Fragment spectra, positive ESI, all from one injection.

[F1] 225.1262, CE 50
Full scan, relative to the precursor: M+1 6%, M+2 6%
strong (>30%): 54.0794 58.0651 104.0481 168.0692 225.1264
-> Tentative composition C8H21N2O3S+. (p = 0.77). It comes off at 11.3 min.
Chance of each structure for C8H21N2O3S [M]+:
3-aminopropyl-dimethyl-(3-sulfopropyl)azanium, C[N+](C)(CCCN)CCCS(=O)(=O)O: 30%
other: 70%
Fragment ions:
58.0651: C3H8N+
168.0692: C5H14NO3S+ loss of C3H7N
225.1264: precursor

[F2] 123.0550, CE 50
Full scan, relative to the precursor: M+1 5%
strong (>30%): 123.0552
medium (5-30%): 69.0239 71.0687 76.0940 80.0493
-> C6H7N2O+; most likely C6H6N2O as [M+H]+. No structure assigned. It comes off at 11.3 min.

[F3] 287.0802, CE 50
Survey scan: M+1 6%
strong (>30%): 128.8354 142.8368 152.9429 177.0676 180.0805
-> Tentative composition C9H21O6P2+. This scan alone may not settle the call. Some main peaks are unassigned, so the spectrum may be mixed. It comes off at 11.3 min.

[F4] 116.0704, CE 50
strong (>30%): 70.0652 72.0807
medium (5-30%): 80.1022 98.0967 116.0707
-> [M+H]+ of C5H9NO2; best candidate, uncertain: Proline, O=C(O)C1CCCN1. (p = 0.52) The spectrum may be mixed. It comes off at 11.3 min.
Chance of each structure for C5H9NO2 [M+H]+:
Proline, O=C(O)C1CCCN1: 52%
Allylglycine, C=CCC(N)C(=O)O: 3%
other: 45%
Fragment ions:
70.0652: C4H8N+ loss of CH2O2
72.0807: C4H10N+ loss of CO2
116.0707: precursor

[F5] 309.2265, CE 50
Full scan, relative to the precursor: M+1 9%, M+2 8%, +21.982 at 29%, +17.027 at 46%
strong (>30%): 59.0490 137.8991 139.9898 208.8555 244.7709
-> Tentative composition C15H33O6+. Some main peaks are unassigned, so the spectrum may be mixed. It comes off at 11.3 min.

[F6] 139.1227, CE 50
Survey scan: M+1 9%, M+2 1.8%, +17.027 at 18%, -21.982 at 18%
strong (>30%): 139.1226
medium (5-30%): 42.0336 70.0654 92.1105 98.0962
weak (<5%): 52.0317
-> Composition C8H15N2+; not identified further. (p = 0.95). It comes off at 11.3 min.
Fragment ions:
42.0336: C2H4N+ loss of C6H11N
70.0654: C4H8N+ loss of C4H7N
98.0962: C6H12N+ loss of C2H3N
139.1226: precursor

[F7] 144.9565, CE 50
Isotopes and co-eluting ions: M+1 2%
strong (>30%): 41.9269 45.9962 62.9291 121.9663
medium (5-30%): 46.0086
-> Likely inorganic or metal-containing ion. (p = 0.80). It comes off at 11.3 min.

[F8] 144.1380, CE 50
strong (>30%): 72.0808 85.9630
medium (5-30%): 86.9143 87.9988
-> C8H18NO+; most likely C8H17NO as [M+H]+. No structure assigned. (p = 0.76) The spectrum may be mixed. It comes off at 11.3 min.
Fragment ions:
72.0808: C4H10N+ loss of C4H8O

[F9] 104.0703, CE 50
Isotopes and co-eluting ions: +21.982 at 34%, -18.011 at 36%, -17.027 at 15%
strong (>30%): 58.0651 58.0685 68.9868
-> C4H10NO2+; most likely C4H9NO2 as [M+H]+. No structure assigned. (p = 0.74). It comes off at 11.3 min.
Chance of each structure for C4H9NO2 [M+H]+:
Dimethylglycine, CN(C)CC(=O)O: 26%
N-Ethylglycine, CCNCC(=O)O: 6%
Methyl L-alaninate, COC(=O)C(C)N: 4%
other: 64%
Fragment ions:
58.0651: C3H8N+ loss of CH2O2

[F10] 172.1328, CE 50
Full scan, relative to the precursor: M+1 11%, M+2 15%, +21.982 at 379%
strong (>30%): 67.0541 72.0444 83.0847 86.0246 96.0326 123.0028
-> Tentative composition C9H18NO2+. (p = 0.88). It comes off at 11.3 min.
Fragment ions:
67.0541: C5H7+
72.0444: C3H6NO+
83.0847: C6H11+ loss of C3H7NO2
86.0246: C3H4NO2+ loss of C6H14

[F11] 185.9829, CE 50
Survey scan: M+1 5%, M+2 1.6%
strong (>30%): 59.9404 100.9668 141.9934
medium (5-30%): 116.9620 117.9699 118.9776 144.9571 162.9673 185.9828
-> Likely inorganic or metal-containing ion. (p = 0.80). It comes off at 11.3 min.

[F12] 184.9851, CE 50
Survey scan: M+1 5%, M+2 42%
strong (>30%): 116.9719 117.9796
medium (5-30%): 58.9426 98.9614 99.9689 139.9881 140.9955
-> Likely inorganic or metal-containing ion. (p = 0.80). It comes off at 11.3 min.

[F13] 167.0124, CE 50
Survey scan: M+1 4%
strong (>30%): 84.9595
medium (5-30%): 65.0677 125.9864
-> Probably not a sample metabolite as such: calcium adduct ion, CaC5H7N2O2+. This scan alone may not settle the call. (p = 0.87). It comes off at 11.3 min.

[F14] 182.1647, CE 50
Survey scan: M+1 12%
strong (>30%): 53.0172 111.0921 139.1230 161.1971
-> C10H20N3+; most likely C10H19N3 as [M+H]+. No structure assigned. This scan alone may not settle the call. (p = 0.74). It comes off at 11.3 min.
Fragment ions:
111.0921: C6H11N2+ loss of C4H9N
139.1230: C8H15N2+ loss of C2H5N

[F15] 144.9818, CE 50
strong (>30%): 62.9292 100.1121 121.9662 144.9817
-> Likely inorganic or metal-containing ion. (p = 0.80) The spectrum may be mixed. It comes off at 11.3 min.

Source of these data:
Mass spectrometer: Thermo Orbitrap Exploris 240
This injection: run type: blank
Study: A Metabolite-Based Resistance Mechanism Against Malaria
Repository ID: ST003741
